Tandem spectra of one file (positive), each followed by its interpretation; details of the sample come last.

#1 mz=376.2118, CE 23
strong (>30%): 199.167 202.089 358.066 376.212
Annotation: Ion formula probably C21H30NO5+. A better scan would help confirm this. Retention time: 964 s.

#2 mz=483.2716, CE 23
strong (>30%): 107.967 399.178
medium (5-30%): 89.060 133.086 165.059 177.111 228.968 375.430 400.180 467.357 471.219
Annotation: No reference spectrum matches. No confident formula. Retention time: 969 s.

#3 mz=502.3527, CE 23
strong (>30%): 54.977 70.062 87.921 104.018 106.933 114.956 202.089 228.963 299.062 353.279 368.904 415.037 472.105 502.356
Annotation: Reads as siloxane background ion. A better scan would help confirm this. (p = 0.93). Retention time: 967 s.

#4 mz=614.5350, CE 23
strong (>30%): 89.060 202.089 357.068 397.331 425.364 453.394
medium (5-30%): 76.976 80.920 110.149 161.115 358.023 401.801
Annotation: Ion C36H72NO6+, likely [M+NH4]+ of C36H68O6; structure open. (p = 0.81). Retention time: 971 s.
Peak assignments: 397.331 C24H45O4+; 425.364 C26H49O4+; 453.394 C28H53O4+

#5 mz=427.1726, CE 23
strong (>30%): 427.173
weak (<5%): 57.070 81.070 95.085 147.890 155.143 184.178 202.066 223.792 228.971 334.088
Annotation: Ion formula probably C22H28NaO7+. A better scan would help confirm this. Retention time: 971 s.

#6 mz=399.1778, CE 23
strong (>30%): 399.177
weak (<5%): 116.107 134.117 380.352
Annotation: Ion formula probably C21H28NaO6+. Another ion of the same compound would help confirm this. Retention time: 965 s.

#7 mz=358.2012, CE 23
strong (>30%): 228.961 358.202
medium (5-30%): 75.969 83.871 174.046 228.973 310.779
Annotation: Ion formula probably C21H28NO4+. A better scan would help confirm this. Retention time: 972 s.

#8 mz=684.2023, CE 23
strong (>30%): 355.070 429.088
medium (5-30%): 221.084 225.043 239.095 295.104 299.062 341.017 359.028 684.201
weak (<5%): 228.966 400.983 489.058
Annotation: Reads as siloxane background ion. (p = 0.95). Retention time: 965 s.

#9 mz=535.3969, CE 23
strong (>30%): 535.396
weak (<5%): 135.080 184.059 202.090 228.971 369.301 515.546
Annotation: Ion formula probably C30H56NaO6+. Another ion of the same compound would help confirm this. Retention time: 970 s.

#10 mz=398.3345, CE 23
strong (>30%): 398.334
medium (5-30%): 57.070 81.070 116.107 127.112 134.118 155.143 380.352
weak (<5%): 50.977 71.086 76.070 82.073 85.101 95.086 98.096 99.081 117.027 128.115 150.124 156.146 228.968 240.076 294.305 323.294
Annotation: Composition C24H45O4+; not identified further. The selected precursor is its M+1 isotope peak. Retention time: 968 s.

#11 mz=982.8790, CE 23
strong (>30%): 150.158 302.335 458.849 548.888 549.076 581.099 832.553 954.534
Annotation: Ion formula probably C63H116NO6+. Some main peaks are unassigned, so the spectrum may be mixed. Retention time: 970 s.

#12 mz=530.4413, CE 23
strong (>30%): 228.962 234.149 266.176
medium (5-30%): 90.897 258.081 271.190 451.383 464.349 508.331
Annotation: Ion formula probably C30H60NO6+. A better scan would help confirm this. Retention time: 966 s.

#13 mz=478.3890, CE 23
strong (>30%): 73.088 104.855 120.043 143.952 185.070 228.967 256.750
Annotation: Ion formula probably C29H52NO4+. A better scan would help confirm this. Some main peaks are unassigned, so the spectrum may be mixed. The spectrum may be mixed. Retention time: 970 s.

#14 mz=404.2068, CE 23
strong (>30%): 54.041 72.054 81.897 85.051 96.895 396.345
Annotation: Ion formula probably C22H30NO6+. A better scan would help confirm this. Some main peaks are unassigned, so the spectrum may be mixed. Retention time: 968 s.

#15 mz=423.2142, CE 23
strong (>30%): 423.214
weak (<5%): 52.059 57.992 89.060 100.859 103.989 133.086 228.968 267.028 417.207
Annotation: Ion formula probably C24H32NaO5+. Another ion of the same compound would help confirm this. Retention time: 969 s.

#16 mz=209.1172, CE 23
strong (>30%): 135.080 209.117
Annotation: Ion C12H17O3+, likely [M+H]+ of C12H16O3; structure open. (p = 0.84). Retention time: 971 s.
Peak assignments: 135.080 C9H11O+ loss of C3H6O2; 209.117 C12H17O3+ precursor

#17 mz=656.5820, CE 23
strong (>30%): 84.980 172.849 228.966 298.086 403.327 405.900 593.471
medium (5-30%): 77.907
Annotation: Ion formula probably C39H78NO6+. Some main peaks are unassigned, so the spectrum may be mixed. Retention time: 970 s.

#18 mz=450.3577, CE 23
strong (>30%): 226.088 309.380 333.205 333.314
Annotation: Composition C27H48NO4+; not identified further. Retention time: 965 s.

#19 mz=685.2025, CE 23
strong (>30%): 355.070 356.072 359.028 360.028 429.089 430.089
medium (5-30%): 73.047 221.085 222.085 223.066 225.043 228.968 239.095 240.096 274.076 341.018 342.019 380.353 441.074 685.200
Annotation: Reads as siloxane background ion. (p = 0.95) The spectrum may be mixed. Retention time: 966 s.

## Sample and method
Source: Homo sapiens
Acquired on: Thermo Orbitrap Exploris 240
Study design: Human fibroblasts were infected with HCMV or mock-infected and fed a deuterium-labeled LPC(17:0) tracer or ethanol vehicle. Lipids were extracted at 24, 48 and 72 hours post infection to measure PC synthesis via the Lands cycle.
Treatment: mock infection
Material: cultured fibroblast cells
Strain: HFF-hTERT fibroblasts
Time: 72 hours post infection
This injection: infection status: Uninfected
Title: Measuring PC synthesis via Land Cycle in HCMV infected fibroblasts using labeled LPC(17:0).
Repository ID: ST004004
